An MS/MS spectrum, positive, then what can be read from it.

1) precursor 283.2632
283.2630 ... 34 precursor
251.2372 ... 16 C17H31O+ loss of CH4O
233.2263 ... 20 C17H29+ loss of CH6O2
203.0810 ... 13
202.0777 ... 100
177.1640 ... 7
163.1487 ... 8
149.1325 ... 12 C11H17+
135.1167 ... 13 C10H15+
133.0860 ... 10
123.1170 ... 8 C9H15+
123.0807 ... 9
121.1012 ... 16 C9H13+
111.0805 ... 7 C7H11O+
109.1010 ... 19 C8H13+
107.0856 ... 11 C8H11+
99.0441 ... 6 C5H7O2+
97.1012 ... 20 C7H13+
97.0648 ... 13 C6H9O+
95.0854 ... 16 C7H11+
93.0699 ... 6 C7H9+
89.0597 ... 11
85.1012 ... 6 C6H13+
83.0855 ... 19 C6H11+
81.0699 ... 15 C6H9+
71.0856 ... 12 C5H11+
69.0698 ... 16 C5H9+
57.0699 ... 9 C4H9+
Assignment: Composition C18H35O2+; not identified further. Retention time: 646 s.

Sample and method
Listed for the study as a whole: Synechococcus, environmental samples
Instrument: Orbitrap Exploris 480
Preparation in this study: Seawater DOM extracted by PPL SPE, mixed with Synechococcus methanol extract, redissolved in 50% methanol. Hypersil Gold C18 column, water/acetonitrile with 0.1% formic acid gradient, Orbitrap Exploris 480, HESI positive mode, MS2 DDA.
This injection: material: DOM extract with low algal extract (5 ug); method: Pos mode, MS2, Orbitrap Exploris 480, C18
Study: DOM Interlab Ring Trial LCMS - Lab 26
MassIVE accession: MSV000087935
